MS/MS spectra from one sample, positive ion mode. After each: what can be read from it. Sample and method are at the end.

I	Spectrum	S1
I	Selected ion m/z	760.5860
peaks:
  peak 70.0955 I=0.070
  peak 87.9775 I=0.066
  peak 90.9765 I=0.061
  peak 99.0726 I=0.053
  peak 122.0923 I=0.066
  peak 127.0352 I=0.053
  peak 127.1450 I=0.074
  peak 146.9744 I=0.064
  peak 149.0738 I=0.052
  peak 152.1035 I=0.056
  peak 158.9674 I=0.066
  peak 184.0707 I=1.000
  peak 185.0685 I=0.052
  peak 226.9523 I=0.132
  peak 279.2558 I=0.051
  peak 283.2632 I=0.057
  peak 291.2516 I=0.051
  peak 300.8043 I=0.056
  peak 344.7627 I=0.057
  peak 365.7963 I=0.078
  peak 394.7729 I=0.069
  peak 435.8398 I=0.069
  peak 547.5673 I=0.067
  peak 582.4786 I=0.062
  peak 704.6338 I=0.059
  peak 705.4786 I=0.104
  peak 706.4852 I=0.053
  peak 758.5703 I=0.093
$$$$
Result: Composition C42H83NO8P+; not identified further. RT 675 s.

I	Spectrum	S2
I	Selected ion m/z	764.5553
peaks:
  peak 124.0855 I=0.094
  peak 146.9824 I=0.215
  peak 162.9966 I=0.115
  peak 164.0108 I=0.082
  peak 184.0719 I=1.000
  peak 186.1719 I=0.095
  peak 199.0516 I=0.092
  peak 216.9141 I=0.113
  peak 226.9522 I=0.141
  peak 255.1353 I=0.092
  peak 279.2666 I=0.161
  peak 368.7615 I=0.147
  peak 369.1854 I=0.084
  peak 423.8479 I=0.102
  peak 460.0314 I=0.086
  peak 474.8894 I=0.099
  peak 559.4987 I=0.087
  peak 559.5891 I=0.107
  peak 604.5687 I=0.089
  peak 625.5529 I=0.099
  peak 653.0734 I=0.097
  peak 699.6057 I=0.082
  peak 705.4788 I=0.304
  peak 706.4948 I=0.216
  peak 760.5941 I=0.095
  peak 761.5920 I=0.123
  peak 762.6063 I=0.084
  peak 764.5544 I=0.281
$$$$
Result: A weak lead: PC O-36:5;O, C44H80NO8P, [M+H-H2O]+. Estimated probability 0.58. RT 678 s.
Assigned peaks: 164.0108 = C4H7NO4P+; 184.0719 = C9H12O4+•; 199.0516 = C9H12O3P+; 255.1353 = C10H24O5P+; 279.2666 = C19H35O+; 369.1854 = C26H25O2+; 604.5687 = C39H74NO3+; 625.5529 = C42H73O3+; 706.4948 = C41H71O7P+•; 764.5544 = C44H79NO7P+ (precursor)

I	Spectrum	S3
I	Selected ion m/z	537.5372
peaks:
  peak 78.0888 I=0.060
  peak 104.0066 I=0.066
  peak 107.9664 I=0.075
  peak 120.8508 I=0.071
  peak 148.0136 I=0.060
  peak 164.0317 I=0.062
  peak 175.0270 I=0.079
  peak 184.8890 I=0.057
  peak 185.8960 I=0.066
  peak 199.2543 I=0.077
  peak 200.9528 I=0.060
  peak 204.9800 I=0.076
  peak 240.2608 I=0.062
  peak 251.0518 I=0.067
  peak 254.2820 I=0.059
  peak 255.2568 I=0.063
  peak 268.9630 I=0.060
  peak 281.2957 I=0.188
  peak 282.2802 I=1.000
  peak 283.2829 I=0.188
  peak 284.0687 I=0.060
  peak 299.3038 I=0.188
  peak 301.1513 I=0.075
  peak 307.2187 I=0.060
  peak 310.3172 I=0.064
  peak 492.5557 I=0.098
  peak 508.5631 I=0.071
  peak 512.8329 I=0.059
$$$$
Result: Tentative composition C34H69N2O2+. Estimated probability 0.58. RT 712 s.
Assigned peaks: 281.2957 = C18H37N2+; 282.2802 = C18H36NO+; 299.3038 = C18H39N2O+
Chance of each structure for C34H68N2O2 [M+H]+: N-[2-(hexadecanoylamino)ethyl]hexadecanamide, CCCCCCCCCCCCCCCC(=O)NCCNC(=O)CCCCCCCCCCCCCCC, p=0.20; other, p=0.80

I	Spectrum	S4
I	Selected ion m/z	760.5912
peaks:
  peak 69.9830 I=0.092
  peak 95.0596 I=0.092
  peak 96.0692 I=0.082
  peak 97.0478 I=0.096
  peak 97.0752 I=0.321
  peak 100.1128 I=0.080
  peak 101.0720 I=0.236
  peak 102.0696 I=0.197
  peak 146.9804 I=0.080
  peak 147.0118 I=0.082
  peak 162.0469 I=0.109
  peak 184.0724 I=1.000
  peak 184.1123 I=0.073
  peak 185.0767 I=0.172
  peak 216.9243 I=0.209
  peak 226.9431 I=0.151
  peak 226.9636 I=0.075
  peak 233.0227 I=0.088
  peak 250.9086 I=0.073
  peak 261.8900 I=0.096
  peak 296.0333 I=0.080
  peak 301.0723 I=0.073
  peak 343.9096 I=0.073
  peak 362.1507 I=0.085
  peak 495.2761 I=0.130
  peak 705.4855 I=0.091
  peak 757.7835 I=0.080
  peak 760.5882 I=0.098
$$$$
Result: Small ions: 101.0720 C4H9N2O+, 100.1128 C6H14N+. RT 758 s.

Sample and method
Sample origin: Homo sapiens
MS platform: maXis
Run details: method: C18 reversed-phase, positive ESI, maXis qTOF; material: sputum
Project: Cross Sectional CF Sputum Samples
